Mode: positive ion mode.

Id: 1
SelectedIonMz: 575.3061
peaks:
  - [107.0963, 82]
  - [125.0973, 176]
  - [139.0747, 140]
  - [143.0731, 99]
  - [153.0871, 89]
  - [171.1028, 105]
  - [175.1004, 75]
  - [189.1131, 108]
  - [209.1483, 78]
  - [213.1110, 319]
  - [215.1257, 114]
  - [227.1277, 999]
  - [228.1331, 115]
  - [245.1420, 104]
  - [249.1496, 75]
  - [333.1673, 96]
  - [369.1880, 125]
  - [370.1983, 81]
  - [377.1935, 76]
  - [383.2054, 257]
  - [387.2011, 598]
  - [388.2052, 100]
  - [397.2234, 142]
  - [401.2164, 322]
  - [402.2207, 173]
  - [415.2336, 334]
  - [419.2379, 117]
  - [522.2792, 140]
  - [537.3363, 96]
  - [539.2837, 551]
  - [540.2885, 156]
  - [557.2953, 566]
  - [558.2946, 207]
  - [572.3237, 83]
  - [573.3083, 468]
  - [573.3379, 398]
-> Best ion formula, uncertain: C28H47O12+. A better scan would help confirm this. Elutes at 4.7 min.

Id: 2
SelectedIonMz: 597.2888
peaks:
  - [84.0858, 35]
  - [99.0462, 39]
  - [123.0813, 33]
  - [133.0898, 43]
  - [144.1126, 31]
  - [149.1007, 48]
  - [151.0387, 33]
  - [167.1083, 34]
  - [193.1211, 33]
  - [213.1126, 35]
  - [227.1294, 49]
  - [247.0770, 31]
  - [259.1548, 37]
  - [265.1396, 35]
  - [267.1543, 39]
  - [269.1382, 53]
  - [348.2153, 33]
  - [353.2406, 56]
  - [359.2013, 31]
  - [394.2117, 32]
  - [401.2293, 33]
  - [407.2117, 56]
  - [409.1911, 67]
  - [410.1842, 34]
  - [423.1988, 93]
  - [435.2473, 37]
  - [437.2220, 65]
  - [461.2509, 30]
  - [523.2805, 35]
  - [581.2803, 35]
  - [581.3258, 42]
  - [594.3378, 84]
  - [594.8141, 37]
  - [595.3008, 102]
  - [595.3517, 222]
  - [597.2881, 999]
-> Best ion formula, uncertain: C28H46NaO12+. A better scan would help confirm this. Elutes at 4.7 min.

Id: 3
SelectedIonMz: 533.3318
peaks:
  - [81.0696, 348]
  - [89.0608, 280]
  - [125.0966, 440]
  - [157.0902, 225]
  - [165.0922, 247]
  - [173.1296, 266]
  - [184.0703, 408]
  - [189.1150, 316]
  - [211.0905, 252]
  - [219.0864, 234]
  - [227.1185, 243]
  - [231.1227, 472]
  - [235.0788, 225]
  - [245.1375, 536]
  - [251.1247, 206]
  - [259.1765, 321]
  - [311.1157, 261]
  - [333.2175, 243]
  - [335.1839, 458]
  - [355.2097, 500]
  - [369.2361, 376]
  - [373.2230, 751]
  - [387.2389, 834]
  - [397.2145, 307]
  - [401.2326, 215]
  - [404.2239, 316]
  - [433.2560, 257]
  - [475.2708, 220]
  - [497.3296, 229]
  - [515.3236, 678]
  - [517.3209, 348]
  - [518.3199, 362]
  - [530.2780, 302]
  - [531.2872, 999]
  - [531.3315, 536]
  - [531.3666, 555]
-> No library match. Formula: undetermined. Small ions: 125.0966 C8H13O+, 81.0696 C6H9+. Elutes at 4.7 min.
